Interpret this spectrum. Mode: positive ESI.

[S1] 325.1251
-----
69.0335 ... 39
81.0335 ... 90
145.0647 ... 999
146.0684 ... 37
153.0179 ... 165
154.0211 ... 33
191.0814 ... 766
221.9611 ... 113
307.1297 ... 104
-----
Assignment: Best ion formula, uncertain: C14H22NaO7+. Another ion of the same compound would help confirm this. Confidence 0.87. Observed at 7.3 min.
Assigned peaks: 153.0179 C7H5O4+; 145.0647 C10H9O+; 81.0335 C5H5O+

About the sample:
Listed for the study as a whole: Aspergillaceae sp., Meruliaceae sp.
MS platform: Q Exactive Plus
Extract: 50/50 methanol/water
Material: unwetted wood shavings
Study: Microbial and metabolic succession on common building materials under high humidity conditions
